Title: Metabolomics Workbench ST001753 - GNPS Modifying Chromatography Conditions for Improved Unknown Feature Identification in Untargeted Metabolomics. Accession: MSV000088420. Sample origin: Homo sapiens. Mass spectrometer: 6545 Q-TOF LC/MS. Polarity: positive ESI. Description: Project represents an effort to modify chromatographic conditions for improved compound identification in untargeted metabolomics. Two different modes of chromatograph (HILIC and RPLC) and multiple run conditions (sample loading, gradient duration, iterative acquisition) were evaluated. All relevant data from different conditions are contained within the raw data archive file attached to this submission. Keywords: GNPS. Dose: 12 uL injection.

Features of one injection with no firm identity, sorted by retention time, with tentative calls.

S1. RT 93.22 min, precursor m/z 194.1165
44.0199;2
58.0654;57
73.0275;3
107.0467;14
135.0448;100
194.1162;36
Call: [M]+ of C11H16NO2; best candidate, uncertain: (4-carboxyphenyl)methyl-trimethylazanium, C[N+](C)(C)Cc1ccc(C(=O)O)cc1. Estimated probability 0.58.
Peaks:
- 194.1162 C11H16NO2+ precursor
- 135.0448 C8H7O2+
- 58.0654 C3H8N+
Candidates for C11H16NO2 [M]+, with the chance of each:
- (4-carboxyphenyl)methyl-trimethylazanium, C[N+](C)(C)Cc1ccc(C(=O)O)cc1: 0.58
- (3-carboxyphenyl)methyl-trimethylazanium, C[N+](C)(C)Cc1cccc(C(=O)O)c1: 0.06
- other: 0.36

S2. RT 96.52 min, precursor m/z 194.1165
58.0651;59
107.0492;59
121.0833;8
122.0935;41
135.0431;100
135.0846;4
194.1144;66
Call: Mass differences fit C3H9N to 135.0431. Candidate ion formulas, none certain: C11H16NO2+ 0.60. The first would be C11H15NO2 as [M+H]+. Assuming C11H16NO2+: main product ions: 135.0431 C8H7O2+, 107.0492 C7H7O+, 58.0651 C3H8N+. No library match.

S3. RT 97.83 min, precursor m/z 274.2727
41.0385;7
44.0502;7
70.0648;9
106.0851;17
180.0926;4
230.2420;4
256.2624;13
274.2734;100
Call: Tentatively Lauryldiethanolamine, CCCCCCCCCCCCN(CCO)CCO or a related isomer (C16H35NO2, [M+H]+). Estimated probability 0.52.
Peaks:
- 274.2734 C16H36NO2+ precursor
- 256.2624 C16H34NO+
- 106.0851 C4H12NO2+
- 70.0648 C4H8N+
- 44.0502 C2H6N+
- 41.0385 C3H5+
Candidates, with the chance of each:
- Lauryldiethanolamine, CCCCCCCCCCCCN(CCO)CCO as [M+H]+: 0.52
- Palmitic acid, CCCCCCCCCCCCCCCC(=O)O as [M+NH4]+: 0.05
- other: 0.43

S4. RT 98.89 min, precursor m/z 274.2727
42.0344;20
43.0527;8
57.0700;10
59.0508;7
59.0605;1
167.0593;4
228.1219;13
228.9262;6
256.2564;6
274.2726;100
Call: Likely formula C16H35NO2 ([M+H]+, ion C16H36NO2+).

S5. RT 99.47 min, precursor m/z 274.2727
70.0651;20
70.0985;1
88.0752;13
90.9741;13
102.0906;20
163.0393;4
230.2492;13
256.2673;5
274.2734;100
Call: Tentatively Lauryldiethanolamine, CCCCCCCCCCCCN(CCO)CCO or a related isomer (C16H35NO2, [M+H]+). Class: Organonitrogen compounds. Estimated probability 0.61.
Peaks:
- 274.2734 C16H36NO2+ precursor
- 230.2492 C14H32NO+
- 102.0906 C5H12NO+
- 88.0752 C4H10NO+
- 70.0651 C4H8N+
Candidates, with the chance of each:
- Lauryldiethanolamine, CCCCCCCCCCCCN(CCO)CCO as [M+H]+: 0.61
- Palmitic acid, CCCCCCCCCCCCCCCC(=O)O as [M+NH4]+: 0.24
- other: 0.15

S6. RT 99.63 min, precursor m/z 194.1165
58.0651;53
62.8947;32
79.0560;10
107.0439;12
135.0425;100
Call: Ion formula C11H16NO2+; adduct and structure open. A better scan would help confirm this. Some main peaks are unassigned, so the spectrum may be mixed.

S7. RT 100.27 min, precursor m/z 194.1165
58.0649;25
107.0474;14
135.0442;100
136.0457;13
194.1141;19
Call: [M]+ of C11H16NO2; best candidate, uncertain: (4-carboxyphenyl)methyl-trimethylazanium, C[N+](C)(C)Cc1ccc(C(=O)O)cc1. Estimated probability 0.58.
Peaks:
- 135.0442 C8H7O2+
- 58.0649 C3H8N+
Candidates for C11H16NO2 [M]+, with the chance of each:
- (4-carboxyphenyl)methyl-trimethylazanium, C[N+](C)(C)Cc1ccc(C(=O)O)cc1: 0.58
- (3-carboxyphenyl)methyl-trimethylazanium, C[N+](C)(C)Cc1cccc(C(=O)O)c1: 0.06
- other: 0.36

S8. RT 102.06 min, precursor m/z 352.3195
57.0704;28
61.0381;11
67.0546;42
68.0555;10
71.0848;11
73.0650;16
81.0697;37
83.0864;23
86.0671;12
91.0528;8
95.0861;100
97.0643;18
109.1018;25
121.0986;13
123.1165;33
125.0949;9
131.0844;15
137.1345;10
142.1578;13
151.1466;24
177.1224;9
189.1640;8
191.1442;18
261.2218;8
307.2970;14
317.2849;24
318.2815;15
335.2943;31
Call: A weak lead: FA 22:3, C22H38O2, [M+NH4]+. Estimated probability 0.52.
Peaks:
- 335.2943 C22H39O2+
- 317.2849 C22H37O+
- 307.2970 C21H39O+
- 189.1640 C14H21+
- 131.0844 C10H11+
- 125.0949 C8H13O+
- 123.1165 C9H15+
- 109.1018 C8H13+
- 97.0643 C6H9O+
- 95.0861 C7H11+
- 83.0864 C6H11+
- 81.0697 C6H9+
- 73.0650 C4H9O+
- 71.0848 C5H11+
- 67.0546 C5H7+
- 57.0704 C4H9+

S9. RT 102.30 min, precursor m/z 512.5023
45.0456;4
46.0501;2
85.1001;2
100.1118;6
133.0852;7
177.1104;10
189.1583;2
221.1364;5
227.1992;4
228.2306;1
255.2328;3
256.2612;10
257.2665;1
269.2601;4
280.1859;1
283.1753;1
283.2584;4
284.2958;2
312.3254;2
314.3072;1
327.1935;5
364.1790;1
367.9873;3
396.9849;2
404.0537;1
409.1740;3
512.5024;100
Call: Best ion formula, uncertain: C32H66NO3+.

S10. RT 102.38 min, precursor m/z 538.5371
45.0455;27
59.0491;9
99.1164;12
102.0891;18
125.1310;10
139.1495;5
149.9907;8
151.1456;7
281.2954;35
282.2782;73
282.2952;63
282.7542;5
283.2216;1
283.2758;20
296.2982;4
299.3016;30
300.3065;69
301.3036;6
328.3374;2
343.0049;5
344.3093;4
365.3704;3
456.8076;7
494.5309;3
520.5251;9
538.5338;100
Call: Ion formula C34H69N2O2+; adduct and structure open. The selected precursor is its M+1 isotope peak.

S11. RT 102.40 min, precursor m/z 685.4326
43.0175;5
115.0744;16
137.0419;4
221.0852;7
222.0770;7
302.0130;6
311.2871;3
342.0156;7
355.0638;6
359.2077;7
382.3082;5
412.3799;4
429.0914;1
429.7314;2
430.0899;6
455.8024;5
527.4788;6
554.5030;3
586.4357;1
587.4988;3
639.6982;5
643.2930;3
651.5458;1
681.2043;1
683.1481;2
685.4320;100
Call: Best ion formula, uncertain: C42H63NaO4P+. This ion alone may not settle the call.

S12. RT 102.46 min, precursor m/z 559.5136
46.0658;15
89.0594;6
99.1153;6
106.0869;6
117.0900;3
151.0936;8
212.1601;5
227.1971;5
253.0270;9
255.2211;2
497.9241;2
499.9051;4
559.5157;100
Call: Best ion formula, uncertain: C34H68N2NaO2+. This ion alone may not settle the call.

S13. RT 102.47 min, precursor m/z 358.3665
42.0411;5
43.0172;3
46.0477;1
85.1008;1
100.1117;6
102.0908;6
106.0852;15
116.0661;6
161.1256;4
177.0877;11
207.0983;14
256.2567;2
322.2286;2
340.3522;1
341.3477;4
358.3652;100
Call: Best ion formula, uncertain: C22H48NO2+.

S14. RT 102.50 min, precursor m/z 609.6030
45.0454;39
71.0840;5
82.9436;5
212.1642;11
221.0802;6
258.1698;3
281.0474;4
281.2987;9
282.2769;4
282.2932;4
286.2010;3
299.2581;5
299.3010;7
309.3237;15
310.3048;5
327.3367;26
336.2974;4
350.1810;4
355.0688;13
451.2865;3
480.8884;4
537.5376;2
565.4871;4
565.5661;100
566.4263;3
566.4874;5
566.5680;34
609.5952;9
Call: Candidate ion formulas, none certain: C42H77N2+ 0.16. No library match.

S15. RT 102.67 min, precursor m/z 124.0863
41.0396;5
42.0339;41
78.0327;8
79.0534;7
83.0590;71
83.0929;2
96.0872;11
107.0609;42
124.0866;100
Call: Ion formula C6H10N3+; adduct and structure open. Estimated probability 1.00.
Peaks:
- 124.0866 C6H10N3+ precursor
- 107.0609 C6H7N2+
- 78.0327 C5H4N+
- 42.0339 C2H4N+
- 41.0396 C3H5+

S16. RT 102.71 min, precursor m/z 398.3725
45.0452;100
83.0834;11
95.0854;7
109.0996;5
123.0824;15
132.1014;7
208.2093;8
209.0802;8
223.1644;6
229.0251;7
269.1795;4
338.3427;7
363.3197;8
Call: Fragments with one fitting formula: 95.0854 C7H11+. Candidate ion formulas, none certain: C23H48N3O2+ 0.16. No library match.

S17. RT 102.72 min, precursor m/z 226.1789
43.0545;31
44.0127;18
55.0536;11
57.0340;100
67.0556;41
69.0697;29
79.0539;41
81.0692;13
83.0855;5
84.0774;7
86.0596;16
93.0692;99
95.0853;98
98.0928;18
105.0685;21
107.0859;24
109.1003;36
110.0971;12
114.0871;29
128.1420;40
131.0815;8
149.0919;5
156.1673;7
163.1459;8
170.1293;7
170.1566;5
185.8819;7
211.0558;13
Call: Best ion formula, uncertain: C13H24NO2+. Estimated probability 0.87.
Peaks:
- 110.0971 C7H12N+
- 109.1003 C8H13+
- 107.0859 C8H11+
- 95.0853 C7H11+
- 93.0692 C7H9+
- 86.0596 C4H8NO+
- 83.0855 C6H11+
- 81.0692 C6H9+
- 79.0539 C6H7+
- 69.0697 C5H9+
- 57.0340 C3H5O+
- 55.0536 C4H7+
- 44.0127 CH2NO+
- 43.0545 C3H7+

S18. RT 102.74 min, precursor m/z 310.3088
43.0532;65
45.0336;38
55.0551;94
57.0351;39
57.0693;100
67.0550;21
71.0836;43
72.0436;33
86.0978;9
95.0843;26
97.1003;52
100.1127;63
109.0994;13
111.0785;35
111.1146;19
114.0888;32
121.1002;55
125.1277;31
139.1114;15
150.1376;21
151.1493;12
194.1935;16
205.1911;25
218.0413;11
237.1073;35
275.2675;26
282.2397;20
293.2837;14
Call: Likely the lipid FA 20:1 amide (C20H39NO, [M+H]+). Estimated probability 0.75.
Peaks:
- 293.2837 C20H37O+
- 139.1114 C9H15O+
- 121.1002 C9H13+
- 100.1127 C6H14N+
- 97.1003 C7H13+
- 95.0843 C7H11+
- 72.0436 C3H6NO+
- 67.0550 C5H7+
- 57.0693 C4H9+
- 55.0551 C4H7+
- 45.0336 C2H5O+
- 43.0532 C3H7+

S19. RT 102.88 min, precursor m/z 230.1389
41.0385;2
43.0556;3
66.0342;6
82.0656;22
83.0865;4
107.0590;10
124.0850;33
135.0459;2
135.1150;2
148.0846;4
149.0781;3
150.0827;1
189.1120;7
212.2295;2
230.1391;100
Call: Ion formula C12H16N5+; adduct and structure open. Class: Diazines. A better scan would help confirm this. Estimated probability 0.98.
Peaks:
- 230.1391 C12H16N5+ precursor
- 189.1120 C10H13N4+
- 107.0590 C6H7N2+
- 83.0865 C6H11+
- 82.0656 C5H8N+
- 66.0342 C4H4N+
- 41.0385 C3H5+
